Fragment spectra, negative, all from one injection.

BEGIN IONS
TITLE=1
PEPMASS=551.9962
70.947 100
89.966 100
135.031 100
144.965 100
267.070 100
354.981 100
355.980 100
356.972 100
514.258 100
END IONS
Likely inorganic or metal-containing ion. Confidence 0.65. The spectrum may be mixed. Retention time: 207 s.

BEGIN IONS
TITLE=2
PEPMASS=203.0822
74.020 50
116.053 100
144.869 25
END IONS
Ion formula C11H11N2O2-; adduct and structure open. A better scan would help confirm this. Some main peaks are unassigned, so the spectrum may be mixed. Retention time: 209 s.

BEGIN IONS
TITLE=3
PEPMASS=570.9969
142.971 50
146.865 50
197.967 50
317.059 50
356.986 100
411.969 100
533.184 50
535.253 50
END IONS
Likely inorganic or metal-containing ion. Confidence 0.65. The spectrum may be mixed. Retention time: 208 s.

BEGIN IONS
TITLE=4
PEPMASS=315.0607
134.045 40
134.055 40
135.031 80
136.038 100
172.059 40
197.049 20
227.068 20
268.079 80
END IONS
Best ion formula, uncertain: C9H16ClN2O8-. This ion alone may not settle the call. Confidence 0.81. The spectrum may be mixed. Retention time: 208 s.
Peak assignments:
  134.045 C4H8NO4-
  135.031 C4H8ClN2O-

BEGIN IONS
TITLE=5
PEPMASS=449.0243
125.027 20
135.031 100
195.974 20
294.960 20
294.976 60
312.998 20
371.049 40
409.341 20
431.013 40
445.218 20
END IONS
Mass differences fit H2O to 431.013. Ranked ion formulas (unconfirmed): C14H14N2O13P- (score 0.14, explains 84%). Retention time: 209 s.

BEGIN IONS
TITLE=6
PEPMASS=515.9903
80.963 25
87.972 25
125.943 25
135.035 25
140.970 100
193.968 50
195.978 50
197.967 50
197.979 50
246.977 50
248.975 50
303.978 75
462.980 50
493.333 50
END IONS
Likely inorganic or metal-containing ion. Confidence 0.65. The spectrum may be mixed. Retention time: 209 s.

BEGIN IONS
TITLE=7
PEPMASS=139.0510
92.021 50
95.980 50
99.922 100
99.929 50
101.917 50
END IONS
Best ion formula, uncertain: C6H7N2O2-. Some main peaks are unassigned, so the spectrum may be mixed. Retention time: 209 s.

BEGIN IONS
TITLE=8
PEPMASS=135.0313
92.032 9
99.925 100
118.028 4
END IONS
Best ion formula, uncertain: C5H3N4O-. Some main peaks are unassigned, so the spectrum may be mixed. The spectrum may be mixed. Retention time: 209 s.

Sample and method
Organism: Homo sapiens
MS platform: ABI Sciex 6600 TripleTOF
Preparation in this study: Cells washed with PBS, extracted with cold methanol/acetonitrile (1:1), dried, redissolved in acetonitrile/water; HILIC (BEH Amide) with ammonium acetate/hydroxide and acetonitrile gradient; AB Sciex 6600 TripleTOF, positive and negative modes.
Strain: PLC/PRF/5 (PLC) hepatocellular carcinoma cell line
Material: Cultured cells
Genotype: circLARP2 knockout
Run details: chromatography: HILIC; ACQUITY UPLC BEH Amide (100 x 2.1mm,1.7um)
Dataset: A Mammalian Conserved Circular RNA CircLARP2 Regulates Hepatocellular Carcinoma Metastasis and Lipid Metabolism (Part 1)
